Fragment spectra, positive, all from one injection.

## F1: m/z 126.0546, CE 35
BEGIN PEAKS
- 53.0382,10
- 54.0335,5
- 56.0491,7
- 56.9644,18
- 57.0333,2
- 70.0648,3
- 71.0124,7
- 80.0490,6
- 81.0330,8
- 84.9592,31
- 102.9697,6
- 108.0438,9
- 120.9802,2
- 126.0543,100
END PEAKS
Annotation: Ion C6H8NO2+, likely [M+H]+ of C6H7NO2; structure open. Retention 629 s.

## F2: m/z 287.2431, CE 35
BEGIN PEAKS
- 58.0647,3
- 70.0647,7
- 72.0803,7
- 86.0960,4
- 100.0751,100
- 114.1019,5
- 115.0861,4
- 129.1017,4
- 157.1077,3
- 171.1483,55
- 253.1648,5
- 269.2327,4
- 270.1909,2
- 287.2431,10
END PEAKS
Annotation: [M+H]+ of C14H30N4O2, probably N1,N12-Diacetylspermine, CC(=O)NCCCNCCCCNCCCNC(C)=O. Class: Carboximidic acids and derivatives. Retention 628 s.
Possible structures for C14H30N4O2 [M+H]+ (probability): N1,N12-Diacetylspermine, CC(=O)NCCCNCCCCNCCCNC(C)=O (0.71); something else (0.29)
Peak formulas, by exact mass: m/z 70.0647 C4H8N+; m/z 72.0803 C4H10N+; m/z 100.0751 C5H10NO+ (piece *CCCNC(C)=O); m/z 114.1019 C5H12N3+ (C9H19NO2 lost); m/z 171.1483 C9H19N2O+ (piece *CCCCNCCCNC(C)=O); m/z 287.2431 C14H31N4O2+ (precursor)

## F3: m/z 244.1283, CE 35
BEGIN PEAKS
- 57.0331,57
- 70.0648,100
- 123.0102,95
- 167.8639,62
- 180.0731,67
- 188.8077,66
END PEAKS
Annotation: Composition C10H18N3O4+; not identified further. This scan alone may not settle the call. Some main peaks are unassigned, so the spectrum may be mixed. The spectrum may be mixed. Retention 619 s.

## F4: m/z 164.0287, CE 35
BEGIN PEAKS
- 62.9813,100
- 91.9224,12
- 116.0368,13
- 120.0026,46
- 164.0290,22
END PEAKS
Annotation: Likely inorganic or metal-containing ion. This scan alone may not settle the call. Retention 624 s.

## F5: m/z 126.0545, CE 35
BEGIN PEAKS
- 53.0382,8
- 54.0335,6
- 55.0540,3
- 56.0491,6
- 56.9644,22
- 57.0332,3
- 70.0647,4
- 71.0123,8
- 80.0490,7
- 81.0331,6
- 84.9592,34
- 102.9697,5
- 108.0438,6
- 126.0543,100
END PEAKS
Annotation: Ion C6H8NO2+, likely [M+H]+ of C6H7NO2; structure open. Retention 626 s.

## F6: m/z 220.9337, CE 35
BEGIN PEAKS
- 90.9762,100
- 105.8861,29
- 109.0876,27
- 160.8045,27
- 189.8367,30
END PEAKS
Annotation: Likely inorganic or metal-containing ion. Retention 628 s.

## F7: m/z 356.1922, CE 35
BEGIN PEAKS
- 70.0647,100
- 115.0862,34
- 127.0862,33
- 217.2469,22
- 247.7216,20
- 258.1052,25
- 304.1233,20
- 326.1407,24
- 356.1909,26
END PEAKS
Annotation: Ion C15H26N5O5+, likely [M+H]+ of C15H25N5O5; structure open. Class: Polypeptides. This scan alone may not settle the call. Retention 629 s.
Peak formulas, by exact mass: m/z 70.0647 C4H8N+; m/z 115.0862 C5H11N2O+; m/z 127.0862 C6H11N2O+; m/z 356.1909 C15H26N5O5+ (precursor)

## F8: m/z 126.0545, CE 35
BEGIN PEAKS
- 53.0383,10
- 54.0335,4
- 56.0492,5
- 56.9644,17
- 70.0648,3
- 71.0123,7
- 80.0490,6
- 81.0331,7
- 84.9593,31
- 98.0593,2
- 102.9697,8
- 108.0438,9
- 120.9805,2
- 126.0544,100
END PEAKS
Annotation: Ion C6H8NO2+, likely [M+H]+ of C6H7NO2; structure open. Retention 623 s.

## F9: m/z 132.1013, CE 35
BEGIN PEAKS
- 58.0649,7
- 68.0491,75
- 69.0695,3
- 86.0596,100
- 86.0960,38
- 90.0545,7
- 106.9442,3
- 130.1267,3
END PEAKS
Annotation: [M+H]+ of C6H13NO2; a weak lead is Leucine, CC(C)CC(N)C(=O)O or something close to it. The spectrum may be mixed. Retention 618 s.
Possible structures for C6H13NO2 [M+H]+ (probability): Leucine, CC(C)CC(N)C(=O)O (0.58); Isoleucine, CCC(C)C(N)C(=O)O (0.04); something else (0.38)
Peak formulas, by exact mass: m/z 58.0649 C3H8N+ (C3H6O2 lost); m/z 68.0491 C4H6N+ (C2H8O2 lost); m/z 86.0596 C4H8NO+ (C2H6O lost); m/z 86.0960 C5H12N+ (CH2O2 lost); m/z 90.0545 C3H8NO2+ (C3H6 lost)

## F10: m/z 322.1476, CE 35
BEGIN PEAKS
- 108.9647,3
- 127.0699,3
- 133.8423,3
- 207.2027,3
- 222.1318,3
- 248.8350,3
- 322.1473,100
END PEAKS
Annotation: Ion formula probably C12H21N5NaO4+. This scan alone may not settle the call. Retention 618 s.

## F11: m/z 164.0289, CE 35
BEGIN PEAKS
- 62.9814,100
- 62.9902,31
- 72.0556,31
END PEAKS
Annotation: Likely inorganic or metal-containing ion. This scan alone may not settle the call. Retention 627 s.

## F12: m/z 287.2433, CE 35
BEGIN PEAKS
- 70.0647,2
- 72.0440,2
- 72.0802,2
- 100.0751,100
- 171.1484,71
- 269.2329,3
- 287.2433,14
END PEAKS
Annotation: [M+H]+ of C14H30N4O2, probably N1,N12-Diacetylspermine, CC(=O)NCCCNCCCCNCCCNC(C)=O. Class: Carboximidic acids and derivatives. Retention 621 s.
Possible structures for C14H30N4O2 [M+H]+ (probability): N1,N12-Diacetylspermine, CC(=O)NCCCNCCCCNCCCNC(C)=O (0.72); something else (0.28)
Peak formulas, by exact mass: m/z 100.0751 C5H10NO+ (piece *CCCNC(C)=O); m/z 171.1484 C9H19N2O+ (piece *CCCCNCCCNC(C)=O); m/z 287.2433 C14H31N4O2+ (precursor)

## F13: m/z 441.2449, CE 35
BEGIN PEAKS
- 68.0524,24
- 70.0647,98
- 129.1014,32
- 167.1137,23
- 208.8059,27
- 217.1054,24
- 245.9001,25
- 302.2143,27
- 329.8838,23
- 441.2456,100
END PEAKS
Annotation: No confident match or formula. Retention 622 s.

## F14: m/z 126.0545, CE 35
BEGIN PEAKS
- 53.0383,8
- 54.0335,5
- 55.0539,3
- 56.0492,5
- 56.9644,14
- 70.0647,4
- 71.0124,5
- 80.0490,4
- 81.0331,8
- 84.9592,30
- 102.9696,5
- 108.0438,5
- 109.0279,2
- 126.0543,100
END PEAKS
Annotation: Ion C6H8NO2+, likely [M+H]+ of C6H7NO2; structure open. Retention 620 s.

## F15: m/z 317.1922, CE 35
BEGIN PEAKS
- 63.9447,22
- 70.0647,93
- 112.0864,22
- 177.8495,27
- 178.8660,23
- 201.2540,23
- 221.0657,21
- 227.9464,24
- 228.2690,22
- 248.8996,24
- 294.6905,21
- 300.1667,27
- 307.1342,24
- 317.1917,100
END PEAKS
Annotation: Ion formula probably C12H25N6O4+. This scan alone may not settle the call. Some main peaks are unassigned, so the spectrum may be mixed. Retention 626 s.

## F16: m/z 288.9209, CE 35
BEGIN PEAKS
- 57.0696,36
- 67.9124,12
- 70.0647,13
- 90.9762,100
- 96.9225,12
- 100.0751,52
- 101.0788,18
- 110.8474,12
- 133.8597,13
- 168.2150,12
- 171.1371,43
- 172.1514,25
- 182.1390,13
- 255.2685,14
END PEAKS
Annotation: Unassigned. Retention 627 s.

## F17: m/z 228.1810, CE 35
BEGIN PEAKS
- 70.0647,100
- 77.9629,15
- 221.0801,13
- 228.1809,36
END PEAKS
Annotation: Ion C10H22N5O+, likely [M+H]+ of C10H21N5O; structure open. Class: Carboxylic acids and derivatives. This scan alone may not settle the call. The spectrum may be mixed. Retention 622 s.
Possible structures for C10H21N5O [M+H]+ (probability): N=C(N)NCCCCNC(=O)C1CCCN1 (in silico) (0.14); something else (0.86)
Peak formulas, by exact mass: m/z 70.0647 C4H8N+ (C6H14N4O lost); m/z 228.1809 C10H22N5O+ (precursor)

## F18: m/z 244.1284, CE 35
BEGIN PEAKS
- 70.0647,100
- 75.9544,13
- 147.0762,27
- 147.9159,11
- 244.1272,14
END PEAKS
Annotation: Ion formula probably C10H18N3O4+. Retention 622 s.
Possible structures for C10H17N3O4 [M+H]+ (probability): Pro-Gln, NC(=O)CCC(NC(=O)C1CCCN1)C(=O)O (0.11); COC(=O)CNC(=O)CNC(=O)C1CCCN1 (in silico) (0.07); Pro-Gly-Ala, CC(NC(=O)CNC(=O)C1CCCN1)C(=O)O (0.07); something else (0.75)
Peak formulas, by exact mass: m/z 70.0647 C4H8N+ (C6H10N2O4 lost); m/z 147.0762 C5H11N2O3+ (C5H7NO lost); m/z 244.1272 C10H18N3O4+ (precursor)

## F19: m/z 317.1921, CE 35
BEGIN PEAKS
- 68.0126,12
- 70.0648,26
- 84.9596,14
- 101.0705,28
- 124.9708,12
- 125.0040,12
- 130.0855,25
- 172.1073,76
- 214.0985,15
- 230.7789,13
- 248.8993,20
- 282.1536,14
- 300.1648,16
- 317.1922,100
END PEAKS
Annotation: Ion C12H25N6O4+, likely [M+H]+ of C12H24N6O4; structure open. This scan alone may not settle the call. Retention 631 s.
Peak formulas, by exact mass: m/z 68.0126 C3H2NO+; m/z 70.0648 C4H8N+; m/z 101.0705 C4H9N2O+; m/z 130.0855 C6H12NO2+ (C6H13N5O2 lost); m/z 172.1073 C7H14N3O2+ (C5H11N3O2 lost); m/z 282.1536 C12H20N5O3+ (H2O + NH3 lost); m/z 300.1648 C12H22N5O4+ (NH3 lost); m/z 317.1922 C12H25N6O4+ (precursor)

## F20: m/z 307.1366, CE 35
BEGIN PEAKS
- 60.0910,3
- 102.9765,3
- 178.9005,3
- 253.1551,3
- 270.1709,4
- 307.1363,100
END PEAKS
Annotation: Composition C12H20N4NaO4+; not identified further. Another ion of the same compound would help confirm this. Retention 627 s.

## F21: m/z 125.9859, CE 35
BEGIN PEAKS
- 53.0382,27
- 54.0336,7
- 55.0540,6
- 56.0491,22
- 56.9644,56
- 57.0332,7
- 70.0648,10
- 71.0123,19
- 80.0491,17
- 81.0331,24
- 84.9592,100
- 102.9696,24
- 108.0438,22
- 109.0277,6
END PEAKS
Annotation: Likely calcium adduct ion: CaC3H4NO2+. The spectrum may be mixed. Retention 624 s.

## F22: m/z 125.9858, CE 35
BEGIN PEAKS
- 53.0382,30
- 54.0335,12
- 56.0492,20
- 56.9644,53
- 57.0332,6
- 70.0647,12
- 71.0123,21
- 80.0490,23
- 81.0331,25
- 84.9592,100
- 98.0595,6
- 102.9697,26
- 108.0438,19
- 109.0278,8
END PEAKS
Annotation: Likely calcium adduct ion: CaC3H4NO2+. The spectrum may be mixed. Retention 627 s.

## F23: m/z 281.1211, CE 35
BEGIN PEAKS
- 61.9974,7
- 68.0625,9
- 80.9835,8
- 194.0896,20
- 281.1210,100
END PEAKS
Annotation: Ion formula probably C10H18N4NaO4+. This scan alone may not settle the call. Retention 623 s.
Peak formulas, by exact mass: m/z 194.0896 C7H13N3NaO2+ (C3H5NO2 lost); m/z 281.1210 C10H18N4NaO4+ (precursor)

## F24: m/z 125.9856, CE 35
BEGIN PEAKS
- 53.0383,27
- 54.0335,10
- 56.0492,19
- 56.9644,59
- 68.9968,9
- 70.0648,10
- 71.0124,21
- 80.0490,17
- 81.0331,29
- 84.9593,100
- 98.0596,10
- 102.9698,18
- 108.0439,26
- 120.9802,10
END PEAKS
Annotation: Not annotated. The spectrum may be mixed. Retention 621 s.

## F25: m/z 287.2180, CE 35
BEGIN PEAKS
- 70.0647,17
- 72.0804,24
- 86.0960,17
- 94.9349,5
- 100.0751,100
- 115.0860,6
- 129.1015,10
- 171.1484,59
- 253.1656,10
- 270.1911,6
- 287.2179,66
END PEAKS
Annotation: Ion C12H27N6O2+, likely [M+H]+ of C12H26N6O2; structure open. Class: Carboxylic acids and derivatives. This scan alone may not settle the call. Retention 629 s.
Possible structures for C12H26N6O2 [M+H]+ (probability): CC(C)C(NC(=O)CN)C(=O)NCCCCN=C(N)N (in silico) (0.14); something else (0.86)
Peak formulas, by exact mass: m/z 70.0647 C4H8N+; m/z 72.0804 C4H10N+; m/z 86.0960 C5H12N+; m/z 100.0751 C5H10NO+ (C7H17N5O lost); m/z 115.0860 C5H11N2O+ (C7H16N4O lost); m/z 129.1015 C6H13N2O+ (C6H14N4O lost); m/z 171.1484 C9H19N2O+ (C3H8N4O lost); m/z 270.1911 C12H24N5O2+ (NH3 lost); m/z 287.2179 C12H27N6O2+ (precursor)

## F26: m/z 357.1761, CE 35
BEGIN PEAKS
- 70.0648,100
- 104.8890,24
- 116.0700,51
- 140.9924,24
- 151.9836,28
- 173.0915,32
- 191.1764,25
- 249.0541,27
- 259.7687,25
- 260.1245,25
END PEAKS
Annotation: Ion C15H25N4O6+, likely [M+H]+ of C15H24N4O6; structure open. Retention 622 s.
Possible structures for C15H24N4O6 [M+H]+ (probability): O=C(NC(CO)C(=O)NCC(=O)N1CCCC1C(=O)O)C1CCCN1 (in silico) (0.14); O=C(CNC(=O)C1CCCN1)NC(CO)C(=O)N1CCCC1C(=O)O (in silico) (0.03); something else (0.83)
Peak formulas, by exact mass: m/z 70.0648 C4H8N+; m/z 116.0700 C5H10NO2+; m/z 140.9924 C4HN2O4+; m/z 173.0915 C7H13N2O3+ (C8H12N2O3 lost)

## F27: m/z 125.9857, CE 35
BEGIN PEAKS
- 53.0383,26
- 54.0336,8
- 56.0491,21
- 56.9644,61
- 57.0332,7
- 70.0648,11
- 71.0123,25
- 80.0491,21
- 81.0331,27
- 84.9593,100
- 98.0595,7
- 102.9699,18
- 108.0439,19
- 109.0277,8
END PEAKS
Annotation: Unassigned. The spectrum may be mixed. Retention 631 s.

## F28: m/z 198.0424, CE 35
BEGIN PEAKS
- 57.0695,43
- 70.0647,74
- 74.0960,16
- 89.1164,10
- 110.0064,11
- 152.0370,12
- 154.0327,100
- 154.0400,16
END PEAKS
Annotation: Ion C5H12NO5S+, likely [M+H]+ of C5H11NO5S; structure open. This scan alone may not settle the call. Retention 631 s.
Possible structures for C5H11NO5S [M+H]+ (probability): Tauropine, CC(NCCS(=O)(=O)O)C(=O)O (0.44); something else (0.56)
Peak formulas, by exact mass: m/z 57.0695 C4H9+ (CH3NO5S lost); m/z 70.0647 C4H8N+ (CH4O5S lost); m/z 74.0960 C4H12N+ (CO5S lost); m/z 152.0370 C4H10NO3S+ (CH2O2 lost)

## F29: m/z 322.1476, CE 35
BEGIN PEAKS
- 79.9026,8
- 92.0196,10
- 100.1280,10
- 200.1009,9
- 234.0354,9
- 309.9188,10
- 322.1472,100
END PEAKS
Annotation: Ion formula probably C12H21N5NaO4+. This scan alone may not settle the call. Retention 624 s.

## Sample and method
Organism or sample type: Homo sapiens
Mass spectrometer: Obitrap ID-X Tribrid
Material: tibial bone
Clinical group: deceased body donor
Time: 2-10 days (fresh, pre-placement)
Decomposition stage: Fresh
Method: HILIC, positive ESI, metabolomics
Study: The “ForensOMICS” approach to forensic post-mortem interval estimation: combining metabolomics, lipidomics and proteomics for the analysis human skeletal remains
